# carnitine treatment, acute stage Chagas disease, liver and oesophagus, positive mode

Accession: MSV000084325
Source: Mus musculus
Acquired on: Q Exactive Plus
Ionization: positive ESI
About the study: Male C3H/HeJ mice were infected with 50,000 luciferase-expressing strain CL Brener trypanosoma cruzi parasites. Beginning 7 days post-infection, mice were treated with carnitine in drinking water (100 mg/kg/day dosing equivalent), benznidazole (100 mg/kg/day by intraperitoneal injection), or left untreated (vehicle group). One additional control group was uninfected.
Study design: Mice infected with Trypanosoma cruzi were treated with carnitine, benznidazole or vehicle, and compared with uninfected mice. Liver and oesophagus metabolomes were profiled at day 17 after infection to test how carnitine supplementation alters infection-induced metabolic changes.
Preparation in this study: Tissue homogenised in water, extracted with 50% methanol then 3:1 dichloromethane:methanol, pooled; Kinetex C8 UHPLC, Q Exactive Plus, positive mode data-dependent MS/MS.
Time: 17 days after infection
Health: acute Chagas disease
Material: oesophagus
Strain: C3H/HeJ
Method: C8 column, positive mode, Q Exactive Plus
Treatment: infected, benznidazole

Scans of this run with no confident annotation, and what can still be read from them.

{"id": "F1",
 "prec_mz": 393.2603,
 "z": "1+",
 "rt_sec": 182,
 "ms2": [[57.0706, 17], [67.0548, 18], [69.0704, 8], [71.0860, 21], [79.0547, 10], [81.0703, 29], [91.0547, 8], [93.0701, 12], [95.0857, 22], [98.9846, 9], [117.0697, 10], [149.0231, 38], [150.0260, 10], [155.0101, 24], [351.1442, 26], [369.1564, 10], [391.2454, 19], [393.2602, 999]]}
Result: Likely formula C21H38O5 ([M+Na]+, ion C21H38NaO5+).
Annotated peaks: m/z 57.0706 C4H9+; m/z 67.0548 C5H7+; m/z 69.0704 C5H9+; m/z 71.0860 C5H11+; m/z 79.0547 C6H7+; m/z 81.0703 C6H9+; m/z 91.0547 C7H7+; m/z 93.0701 C7H9+; m/z 95.0857 C7H11+; m/z 117.0697 C9H9+; m/z 393.2602 C21H38NaO5+ (precursor)

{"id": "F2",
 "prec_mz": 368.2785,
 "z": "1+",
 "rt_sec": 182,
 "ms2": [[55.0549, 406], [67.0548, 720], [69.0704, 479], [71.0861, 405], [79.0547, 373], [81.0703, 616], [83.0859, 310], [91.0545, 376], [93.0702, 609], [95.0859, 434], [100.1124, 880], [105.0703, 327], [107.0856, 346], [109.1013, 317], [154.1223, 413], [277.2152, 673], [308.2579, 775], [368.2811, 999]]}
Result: The ion is C21H38NO4+. This scan alone may not settle the call.
Annotated peaks: m/z 55.0549 C4H7+; m/z 67.0548 C5H7+; m/z 69.0704 C5H9+; m/z 71.0861 C5H11+; m/z 79.0547 C6H7+; m/z 81.0703 C6H9+; m/z 83.0859 C6H11+; m/z 91.0545 C7H7+; m/z 93.0702 C7H9+; m/z 95.0859 C7H11+; m/z 100.1124 C6H14N+; m/z 105.0703 C8H9+; m/z 107.0856 C8H11+; m/z 109.1013 C8H13+; m/z 154.1223 C9H16NO+; m/z 308.2579 C19H34NO2+ (loss of C2H4O2); m/z 368.2811 C21H38NO4+ (precursor)

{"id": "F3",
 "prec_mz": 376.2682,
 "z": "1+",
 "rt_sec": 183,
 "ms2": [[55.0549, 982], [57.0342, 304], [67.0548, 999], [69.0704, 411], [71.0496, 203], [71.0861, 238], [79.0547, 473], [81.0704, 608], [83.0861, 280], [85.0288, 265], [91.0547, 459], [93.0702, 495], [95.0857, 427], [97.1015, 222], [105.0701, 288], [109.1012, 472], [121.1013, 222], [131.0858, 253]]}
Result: Likely formula C19H34O6 ([M+NH4]+, ion C19H38NO6+).
Annotated peaks: m/z 55.0549 C4H7+; m/z 57.0342 C3H5O+; m/z 67.0548 C5H7+; m/z 69.0704 C5H9+; m/z 71.0496 C4H7O+; m/z 71.0861 C5H11+; m/z 79.0547 C6H7+; m/z 81.0704 C6H9+; m/z 83.0861 C6H11+; m/z 85.0288 C4H5O2+; m/z 91.0547 C7H7+; m/z 93.0702 C7H9+; m/z 95.0857 C7H11+; m/z 97.1015 C7H13+; m/z 105.0701 C8H9+; m/z 109.1012 C8H13+; m/z 131.0858 C10H11+
